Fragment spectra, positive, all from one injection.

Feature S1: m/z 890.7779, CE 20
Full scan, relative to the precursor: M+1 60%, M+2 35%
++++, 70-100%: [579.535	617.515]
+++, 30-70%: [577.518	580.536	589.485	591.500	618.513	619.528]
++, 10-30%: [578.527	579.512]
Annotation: Best ion formula, uncertain: C55H104NO7+. (p = 0.57). RT = 469 s.
Peak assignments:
- 577.518 C37H69O4+
- 579.535 C37H71O4+
- 589.485 C37H65O5+
- 591.500 C37H67O5+
- 617.515 C39H69O5+
- 618.513 C38H68NO5+
- 619.528 C39H71O5+

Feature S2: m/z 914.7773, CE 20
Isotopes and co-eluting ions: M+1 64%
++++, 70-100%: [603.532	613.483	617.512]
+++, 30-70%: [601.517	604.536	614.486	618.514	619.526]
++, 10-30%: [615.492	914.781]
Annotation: Best ion formula, uncertain: C57H104NO7+. RT = 457 s.
Peak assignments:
- 601.517 C39H69O4+
- 603.532 C39H71O4+
- 613.483 C39H65O5+
- 617.512 C39H69O5+
- 619.526 C39H71O5+
- 914.781 C57H104NO7+ precursor

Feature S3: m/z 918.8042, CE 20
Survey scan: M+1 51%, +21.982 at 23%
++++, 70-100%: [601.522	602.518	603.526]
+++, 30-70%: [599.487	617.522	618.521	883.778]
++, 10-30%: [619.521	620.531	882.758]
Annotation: Best ion formula, uncertain: C57H106NO7+. The selected precursor is its M+2 isotope peak. (p = 0.76). RT = 460 s

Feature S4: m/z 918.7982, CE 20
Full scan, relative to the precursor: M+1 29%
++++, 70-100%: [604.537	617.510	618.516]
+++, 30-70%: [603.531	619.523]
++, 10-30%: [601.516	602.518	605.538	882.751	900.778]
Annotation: Composition C57H106NO7+; not identified further. The selected precursor is its M+2 isotope peak. RT = 466 s

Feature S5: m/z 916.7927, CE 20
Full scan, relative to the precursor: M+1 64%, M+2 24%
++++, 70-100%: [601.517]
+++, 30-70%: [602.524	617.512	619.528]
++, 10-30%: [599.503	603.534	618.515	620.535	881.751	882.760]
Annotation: Best ion formula, uncertain: C57H106NO7+. RT = 463 s.
Peak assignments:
- 599.503 C39H67O4+
- 601.517 C39H69O4+
- 603.534 C39H71O4+
- 617.512 C39H69O5+
- 619.528 C39H71O5+
- 620.535 C39H72O5+•
- 882.760 C56H100NO6+ loss of CH6O

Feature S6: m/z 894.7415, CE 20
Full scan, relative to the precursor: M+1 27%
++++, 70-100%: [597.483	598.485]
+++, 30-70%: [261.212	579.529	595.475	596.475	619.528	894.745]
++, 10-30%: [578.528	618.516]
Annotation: Best ion formula, uncertain: C57H98NO6+. The selected precursor is its M+2 isotope peak. (p = 0.86). RT = 467 s

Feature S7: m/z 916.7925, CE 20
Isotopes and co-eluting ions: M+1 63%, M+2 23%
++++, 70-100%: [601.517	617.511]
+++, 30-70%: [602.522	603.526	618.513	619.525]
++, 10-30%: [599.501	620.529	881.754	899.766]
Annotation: Best ion formula, uncertain: C57H106NO7+. RT = 464 s.
Peak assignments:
- 599.501 C39H67O4+
- 601.517 C39H69O4+
- 617.511 C39H69O5+
- 881.754 C57H101O6+ loss of H2O + NH3
- 899.766 C57H103O7+ loss of NH3

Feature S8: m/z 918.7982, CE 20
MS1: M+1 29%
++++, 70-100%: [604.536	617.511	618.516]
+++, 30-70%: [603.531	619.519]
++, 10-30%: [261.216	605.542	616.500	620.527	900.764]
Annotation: Composition C57H106NO7+; not identified further. The selected precursor is its M+2 isotope peak. RT = 467 s

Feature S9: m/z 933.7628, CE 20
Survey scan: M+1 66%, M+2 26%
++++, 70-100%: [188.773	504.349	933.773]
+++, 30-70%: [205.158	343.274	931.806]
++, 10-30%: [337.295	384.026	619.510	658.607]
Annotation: Best ion formula, uncertain: C59H101N2O6+. This ion alone may not settle the call. (p = 0.82). RT = 462 s.
Peak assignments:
- 205.158 C14H21O+
- 343.274 C22H35N2O+
- 504.349 C33H46NO3+
- 619.510 C42H67O3+
- 933.773 C59H101N2O6+ precursor

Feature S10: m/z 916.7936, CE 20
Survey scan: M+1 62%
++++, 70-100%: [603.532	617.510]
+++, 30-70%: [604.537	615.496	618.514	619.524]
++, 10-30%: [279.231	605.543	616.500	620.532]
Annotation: Best ion formula, uncertain: C57H106NO7+. RT = 469 s.
Peak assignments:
- 279.231 C18H31O2+
- 603.532 C39H71O4+
- 615.496 C39H67O5+
- 617.510 C39H69O5+

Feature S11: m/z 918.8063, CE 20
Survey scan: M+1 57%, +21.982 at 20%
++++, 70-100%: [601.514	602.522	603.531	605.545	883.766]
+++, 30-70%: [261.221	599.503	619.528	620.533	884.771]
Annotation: Best ion formula, uncertain: C57H106NO7+. The selected precursor is its M+2 isotope peak. (p = 0.79). RT = 458 s

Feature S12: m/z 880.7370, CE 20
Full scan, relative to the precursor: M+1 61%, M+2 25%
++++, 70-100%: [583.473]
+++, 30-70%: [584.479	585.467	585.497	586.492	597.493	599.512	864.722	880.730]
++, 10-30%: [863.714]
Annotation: Neutral losses: NH3 to 863.714. No formula scored well. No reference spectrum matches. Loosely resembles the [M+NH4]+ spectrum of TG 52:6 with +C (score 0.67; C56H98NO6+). RT = 469 s

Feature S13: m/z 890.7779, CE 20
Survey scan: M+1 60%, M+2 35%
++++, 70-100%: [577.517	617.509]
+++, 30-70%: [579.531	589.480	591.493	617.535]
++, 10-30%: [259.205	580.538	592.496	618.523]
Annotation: Best ion formula, uncertain: C55H104NO7+. A better scan would help confirm this. RT = 468 s

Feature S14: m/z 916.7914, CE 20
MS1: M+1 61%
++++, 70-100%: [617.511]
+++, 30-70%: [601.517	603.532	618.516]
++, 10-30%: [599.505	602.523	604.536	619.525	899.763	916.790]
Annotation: Best ion formula, uncertain: C57H106NO7+. RT = 466 s.
Peak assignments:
- 599.505 C39H67O4+
- 601.517 C39H69O4+
- 603.532 C39H71O4+
- 617.511 C39H69O5+
- 916.790 C57H106NO7+ precursor

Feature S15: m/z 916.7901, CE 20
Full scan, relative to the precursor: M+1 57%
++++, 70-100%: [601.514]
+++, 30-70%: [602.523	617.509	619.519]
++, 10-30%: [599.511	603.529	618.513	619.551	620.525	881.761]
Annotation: Composition C57H106NO7+; not identified further. RT = 460 s

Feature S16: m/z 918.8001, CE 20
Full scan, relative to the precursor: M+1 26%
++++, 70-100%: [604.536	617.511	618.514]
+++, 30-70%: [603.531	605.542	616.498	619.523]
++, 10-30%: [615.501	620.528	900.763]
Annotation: Composition C57H106NO7+; not identified further. The selected precursor is its M+2 isotope peak. RT = 468 s

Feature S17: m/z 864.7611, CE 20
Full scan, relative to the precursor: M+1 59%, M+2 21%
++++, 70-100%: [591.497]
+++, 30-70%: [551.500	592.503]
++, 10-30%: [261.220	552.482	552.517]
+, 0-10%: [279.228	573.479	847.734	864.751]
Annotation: Best ion formula, uncertain: C53H102NO7+. RT = 464 s.
Peak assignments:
- 591.497 C37H67O5+
- 847.734 C53H99O7+ loss of NH3

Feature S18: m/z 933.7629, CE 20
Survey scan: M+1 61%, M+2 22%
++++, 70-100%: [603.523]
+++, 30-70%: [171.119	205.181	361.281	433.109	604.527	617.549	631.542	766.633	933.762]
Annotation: Best ion formula, uncertain: C59H101N2O6+. This ion alone may not settle the call. (p = 0.87). RT = 460 s.
Peak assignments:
- 205.181 C14H23N+•
- 603.523 C41H67N2O+
- 766.633 C49H84NO5+
- 933.762 C59H101N2O6+ precursor

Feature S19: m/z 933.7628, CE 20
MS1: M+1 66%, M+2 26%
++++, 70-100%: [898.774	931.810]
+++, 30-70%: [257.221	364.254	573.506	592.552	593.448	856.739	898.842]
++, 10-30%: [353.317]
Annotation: Best ion formula, uncertain: C59H101N2O6+. This ion alone may not settle the call. (p = 0.82). RT = 463 s.
Peak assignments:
- 257.221 C14H29N2O2+
- 353.317 C21H41N2O2+
- 856.739 C54H98NO6+ loss of C5H3N

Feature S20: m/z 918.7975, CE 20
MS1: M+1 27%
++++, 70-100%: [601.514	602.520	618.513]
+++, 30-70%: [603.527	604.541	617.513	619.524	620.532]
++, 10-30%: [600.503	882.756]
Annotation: Composition C57H106NO7+; not identified further. The selected precursor is its M+2 isotope peak. RT = 464 s

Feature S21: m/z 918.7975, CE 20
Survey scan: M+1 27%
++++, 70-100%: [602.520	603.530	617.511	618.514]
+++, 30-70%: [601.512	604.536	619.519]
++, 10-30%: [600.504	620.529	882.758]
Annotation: Composition C57H106NO7+; not identified further. The selected precursor is its M+2 isotope peak. RT = 465 s

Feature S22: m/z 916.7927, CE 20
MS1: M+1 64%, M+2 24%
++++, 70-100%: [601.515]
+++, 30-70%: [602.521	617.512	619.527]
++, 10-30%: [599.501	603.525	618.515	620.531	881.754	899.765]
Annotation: Composition C57H106NO7+; not identified further. A better scan would help confirm this. RT = 462 s

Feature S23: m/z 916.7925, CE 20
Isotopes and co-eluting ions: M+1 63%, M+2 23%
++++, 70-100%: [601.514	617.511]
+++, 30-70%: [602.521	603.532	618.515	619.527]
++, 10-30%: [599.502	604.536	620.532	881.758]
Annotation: Best ion formula, uncertain: C57H106NO7+. RT = 465 s.
Peak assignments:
- 599.502 C39H67O4+
- 603.532 C39H71O4+
- 617.511 C39H69O5+
- 619.527 C39H71O5+
- 881.758 C57H101O6+ loss of H2O + NH3

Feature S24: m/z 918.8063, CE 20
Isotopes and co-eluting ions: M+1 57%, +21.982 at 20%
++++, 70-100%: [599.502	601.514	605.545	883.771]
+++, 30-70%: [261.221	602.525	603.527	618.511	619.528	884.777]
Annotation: Best ion formula, uncertain: C57H108NO7+. A better scan would help confirm this. RT = 458 s

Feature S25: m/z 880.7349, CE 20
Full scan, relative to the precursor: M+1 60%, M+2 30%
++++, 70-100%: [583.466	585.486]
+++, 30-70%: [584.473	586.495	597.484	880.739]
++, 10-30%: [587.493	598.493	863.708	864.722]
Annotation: Composition C56H98NO6+; not identified further. (p = 1.00). RT = 467 s.
Peak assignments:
- 585.486 C38H65O4+
- 586.495 C38H66O4+•
- 598.493 C39H66O4+•
- 863.708 C56H95O6+ loss of NH3
- 864.722 C56H96O6+•
- 880.739 C56H98NO6+ precursor

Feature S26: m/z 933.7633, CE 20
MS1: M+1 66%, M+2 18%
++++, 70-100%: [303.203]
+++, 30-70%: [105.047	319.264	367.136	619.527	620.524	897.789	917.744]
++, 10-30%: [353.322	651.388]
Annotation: Neutral losses: HCl to 897.789. No formula scored well. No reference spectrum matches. RT = 465 s

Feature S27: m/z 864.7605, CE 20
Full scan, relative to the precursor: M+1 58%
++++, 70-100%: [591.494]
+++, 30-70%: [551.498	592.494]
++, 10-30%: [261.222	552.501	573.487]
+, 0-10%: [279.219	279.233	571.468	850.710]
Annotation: Composition C53H102NO7+; not identified further. RT = 458 s

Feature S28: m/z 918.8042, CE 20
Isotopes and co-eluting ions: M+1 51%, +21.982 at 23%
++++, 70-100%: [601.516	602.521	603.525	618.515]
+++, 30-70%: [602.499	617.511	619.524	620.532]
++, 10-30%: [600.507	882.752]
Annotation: Best ion formula, uncertain: C57H108NO7+. A better scan would help confirm this. RT = 461 s

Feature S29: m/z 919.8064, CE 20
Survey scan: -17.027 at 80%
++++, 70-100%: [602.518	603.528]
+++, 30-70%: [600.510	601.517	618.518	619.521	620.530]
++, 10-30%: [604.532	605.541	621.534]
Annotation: Best ion formula, uncertain: C61H107O5+. A better scan would help confirm this. Some main peaks are unassigned, so the spectrum may be mixed. RT = 462 s

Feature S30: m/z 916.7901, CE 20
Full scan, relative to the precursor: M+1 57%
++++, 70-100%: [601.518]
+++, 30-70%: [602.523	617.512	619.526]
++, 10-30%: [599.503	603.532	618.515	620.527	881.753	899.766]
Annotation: Best ion formula, uncertain: C57H106NO7+. RT = 461 s.
Peak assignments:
- 599.503 C39H67O4+
- 601.518 C39H69O4+
- 603.532 C39H71O4+
- 617.512 C39H69O5+
- 899.766 C57H103O7+ loss of NH3

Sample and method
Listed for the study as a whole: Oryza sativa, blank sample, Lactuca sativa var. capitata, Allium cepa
Mass spectrometer: Waters Xevo G2 Q-Tof
Sample: organism: Glycine max; tissue: seed
Project: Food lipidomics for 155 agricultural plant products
